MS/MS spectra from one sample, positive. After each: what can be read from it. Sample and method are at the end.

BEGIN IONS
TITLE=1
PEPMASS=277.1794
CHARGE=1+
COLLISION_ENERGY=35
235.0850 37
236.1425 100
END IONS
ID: Tentative composition C17H25O3+. This scan alone may not settle the call. Observed at 4453 s.

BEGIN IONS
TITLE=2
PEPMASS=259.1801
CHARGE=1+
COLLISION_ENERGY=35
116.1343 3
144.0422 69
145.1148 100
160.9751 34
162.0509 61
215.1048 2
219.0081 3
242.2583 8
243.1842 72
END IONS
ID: Composition C16H23N2O+; not identified further. This scan alone may not settle the call. Some main peaks are unassigned, so the spectrum may be mixed. Observed at 4454 s.

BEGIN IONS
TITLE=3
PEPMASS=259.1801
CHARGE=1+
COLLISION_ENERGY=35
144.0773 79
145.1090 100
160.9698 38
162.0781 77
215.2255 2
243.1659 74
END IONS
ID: Composition C16H23N2O+; not identified further. This scan alone may not settle the call. Some main peaks are unassigned, so the spectrum may be mixed. Observed at 4457 s.

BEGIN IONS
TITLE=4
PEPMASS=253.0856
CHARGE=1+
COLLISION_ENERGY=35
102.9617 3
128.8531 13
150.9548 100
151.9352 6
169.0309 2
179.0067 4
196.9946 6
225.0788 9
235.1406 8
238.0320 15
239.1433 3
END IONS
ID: Composition C16H13O3+; not identified further. This scan alone may not settle the call. Some main peaks are unassigned, so the spectrum may be mixed. Observed at 4462 s.

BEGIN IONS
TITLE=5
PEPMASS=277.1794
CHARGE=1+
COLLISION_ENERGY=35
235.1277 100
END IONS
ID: Composition C17H25O3+; not identified further. This scan alone may not settle the call. Some main peaks are unassigned, so the spectrum may be mixed. Observed at 4464 s.

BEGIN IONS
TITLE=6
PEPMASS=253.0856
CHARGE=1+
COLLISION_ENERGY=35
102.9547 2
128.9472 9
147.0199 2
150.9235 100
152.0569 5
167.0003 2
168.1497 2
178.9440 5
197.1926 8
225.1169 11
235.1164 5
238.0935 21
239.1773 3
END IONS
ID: Composition C16H13O3+; not identified further. This scan alone may not settle the call. Some main peaks are unassigned, so the spectrum may be mixed. Observed at 4464 s.

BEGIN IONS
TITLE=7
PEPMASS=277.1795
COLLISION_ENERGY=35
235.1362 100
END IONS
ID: Composition C17H25O3+; not identified further. This scan alone may not settle the call. Some main peaks are unassigned, so the spectrum may be mixed. Observed at 4465 s.

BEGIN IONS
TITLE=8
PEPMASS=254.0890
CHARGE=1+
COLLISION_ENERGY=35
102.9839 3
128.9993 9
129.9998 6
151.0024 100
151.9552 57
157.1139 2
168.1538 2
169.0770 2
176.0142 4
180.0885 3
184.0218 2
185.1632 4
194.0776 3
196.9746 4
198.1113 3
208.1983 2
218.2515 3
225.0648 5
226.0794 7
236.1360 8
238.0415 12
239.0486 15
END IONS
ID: Tentative composition C16H13O3+. What was isolated is the M+1 isotope of that ion. Observed at 4466 s.

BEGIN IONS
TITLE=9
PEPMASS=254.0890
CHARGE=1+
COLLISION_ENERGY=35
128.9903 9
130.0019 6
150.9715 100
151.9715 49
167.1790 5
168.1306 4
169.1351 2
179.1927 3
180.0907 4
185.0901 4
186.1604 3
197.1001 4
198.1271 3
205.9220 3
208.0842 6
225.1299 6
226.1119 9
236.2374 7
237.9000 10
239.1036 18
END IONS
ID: Tentative composition C16H13O3+. What was isolated is the M+1 isotope of that ion. Observed at 4469 s.

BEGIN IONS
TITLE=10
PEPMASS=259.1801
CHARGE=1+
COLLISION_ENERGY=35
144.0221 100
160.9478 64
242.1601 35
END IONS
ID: Composition C16H23N2O+; not identified further. This scan alone may not settle the call. Some main peaks are unassigned, so the spectrum may be mixed. Observed at 4473 s.

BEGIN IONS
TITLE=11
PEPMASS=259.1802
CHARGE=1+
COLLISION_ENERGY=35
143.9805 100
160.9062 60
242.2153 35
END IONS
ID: Composition C16H23N2O+; not identified further. This scan alone may not settle the call. Some main peaks are unassigned, so the spectrum may be mixed. Observed at 4475 s.

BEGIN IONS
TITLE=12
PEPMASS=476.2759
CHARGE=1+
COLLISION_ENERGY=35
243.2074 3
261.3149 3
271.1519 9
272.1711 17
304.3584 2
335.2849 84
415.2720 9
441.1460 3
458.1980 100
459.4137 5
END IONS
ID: Composition C23H43NO7P+; not identified further. This scan alone may not settle the call. Observed at 4481 s.

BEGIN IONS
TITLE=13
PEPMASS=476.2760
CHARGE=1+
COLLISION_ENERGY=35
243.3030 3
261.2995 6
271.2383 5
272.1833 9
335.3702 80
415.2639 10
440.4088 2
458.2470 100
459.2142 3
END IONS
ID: Composition C23H43NO7P+; not identified further. This scan alone may not settle the call. Observed at 4483 s.

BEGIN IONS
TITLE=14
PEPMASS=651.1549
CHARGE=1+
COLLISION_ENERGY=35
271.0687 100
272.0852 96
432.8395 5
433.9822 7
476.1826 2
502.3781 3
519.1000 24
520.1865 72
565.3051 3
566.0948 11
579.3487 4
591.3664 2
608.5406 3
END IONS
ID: Composition C29H31O17+; not identified further. This scan alone may not settle the call. Some main peaks are unassigned, so the spectrum may be mixed. Observed at 4484 s.

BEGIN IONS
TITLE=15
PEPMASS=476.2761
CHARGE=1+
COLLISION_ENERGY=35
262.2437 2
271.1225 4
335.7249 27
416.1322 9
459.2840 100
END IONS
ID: Composition C23H43NO7P+; not identified further. This scan alone may not settle the call. Some main peaks are unassigned, so the spectrum may be mixed. Observed at 4486 s.

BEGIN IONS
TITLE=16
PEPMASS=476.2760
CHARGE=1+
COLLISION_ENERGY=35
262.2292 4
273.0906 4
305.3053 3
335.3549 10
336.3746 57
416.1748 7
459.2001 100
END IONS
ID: Composition C23H43NO7P+; not identified further. This scan alone may not settle the call. Some main peaks are unassigned, so the spectrum may be mixed. Observed at 4488 s.

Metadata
Listed for the study as a whole: Petroselinum crispum, blank sample
Acquired on: LTQ-FT (Thermo Fisher Scientific)
Sample: cultivar: Paramount; treatment: greenhouse grown; tissue: shoot; organism: Petroselinum crispum
Title: LC-MS analysis of parsley
Accession: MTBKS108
